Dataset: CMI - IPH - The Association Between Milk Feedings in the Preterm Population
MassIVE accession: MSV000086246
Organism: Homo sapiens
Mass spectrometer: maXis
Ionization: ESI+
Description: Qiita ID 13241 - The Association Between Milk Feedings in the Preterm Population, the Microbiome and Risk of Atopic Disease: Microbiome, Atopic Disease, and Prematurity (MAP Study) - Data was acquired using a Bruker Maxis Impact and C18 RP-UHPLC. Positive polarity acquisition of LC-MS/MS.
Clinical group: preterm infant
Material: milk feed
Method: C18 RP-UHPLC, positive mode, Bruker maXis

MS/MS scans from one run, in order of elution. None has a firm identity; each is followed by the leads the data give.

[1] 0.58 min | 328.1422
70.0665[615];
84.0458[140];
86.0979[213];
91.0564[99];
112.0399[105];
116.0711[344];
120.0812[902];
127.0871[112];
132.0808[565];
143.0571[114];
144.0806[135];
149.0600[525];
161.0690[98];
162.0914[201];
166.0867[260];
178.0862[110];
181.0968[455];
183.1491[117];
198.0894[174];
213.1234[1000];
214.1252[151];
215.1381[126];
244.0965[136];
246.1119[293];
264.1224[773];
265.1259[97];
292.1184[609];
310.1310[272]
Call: Mass differences fit H2O to 310.1310. Small ions: 166.0867 C9H12NO2+, 162.0914 C10H12NO+, 132.0808 C9H10N+, 127.0871 C6H11N2O+, 120.0812 C8H10N+, 116.0711 C5H10NO2+, 112.0399 C5H6NO2+. Often a marker: 120.0812 (phenylalanine immonium); isomers are possible. No formula scored well. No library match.

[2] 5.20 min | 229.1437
67.0553[92] [C5H7+];
77.0388[66] [C6H5+];
79.0546[113] [C6H7+];
81.0705[391] [C6H9+];
91.0553[340] [C7H7+];
93.0701[181] [C7H9+];
95.0495[199] [C6H7O+];
95.0857[194] [C7H11+];
105.0698[819] [C8H9+];
107.0864[112] [C8H11+];
109.0646[273] [C7H9O+];
119.0508[74];
119.0862[361] [C9H11+];
121.0650[68] [C8H9O+];
123.0801[98] [C8H11O+];
123.1174[136] [C9H15+];
131.0857[112] [C10H11+ (C2H10O4 lost)];
133.0646[146] [C9H9O+ (C3H12O3 lost)];
133.1008[1000] [C10H13+ (C2H8O4 lost)];
137.0590[187];
139.0747[113];
147.1169[880] [C11H15+ (CH6O4 lost)];
149.0938[77];
151.0753[77] [C9H11O2+ (C3H10O2 lost)];
151.1108[78];
165.1273[103] [C11H17O+ (CH2O2 + H2O lost)];
175.1108[143];
193.1218[143] [C12H17O2+ (2 H2O lost)]
Call: Ion C12H21O4+, likely [M+H]+ of C12H20O4; structure open.

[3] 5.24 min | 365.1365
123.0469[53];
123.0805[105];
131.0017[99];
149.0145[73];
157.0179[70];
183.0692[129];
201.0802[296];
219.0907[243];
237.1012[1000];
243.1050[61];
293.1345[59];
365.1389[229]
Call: Composition C20H22NaO5+; not identified further. Another ion of the same compound would help confirm this. Some main peaks are unassigned, so the spectrum may be mixed.

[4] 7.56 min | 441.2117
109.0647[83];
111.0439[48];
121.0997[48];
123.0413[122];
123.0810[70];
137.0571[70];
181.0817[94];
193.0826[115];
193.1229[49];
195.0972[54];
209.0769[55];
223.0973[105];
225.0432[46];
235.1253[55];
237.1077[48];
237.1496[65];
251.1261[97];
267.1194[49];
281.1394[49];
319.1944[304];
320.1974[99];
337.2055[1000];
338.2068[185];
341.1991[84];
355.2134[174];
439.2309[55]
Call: Small ions: 123.0810 C8H11O+, 109.0647 C7H9O+. No formula scored well. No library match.

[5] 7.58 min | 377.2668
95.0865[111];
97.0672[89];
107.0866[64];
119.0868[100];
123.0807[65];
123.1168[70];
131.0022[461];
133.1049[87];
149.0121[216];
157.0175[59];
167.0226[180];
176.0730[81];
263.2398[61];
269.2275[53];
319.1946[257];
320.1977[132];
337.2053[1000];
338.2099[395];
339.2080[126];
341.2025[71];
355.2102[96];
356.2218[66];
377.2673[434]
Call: Composition C21H38NaO4+; not identified further. Another ion of the same compound would help confirm this. Some main peaks are unassigned, so the spectrum may be mixed.
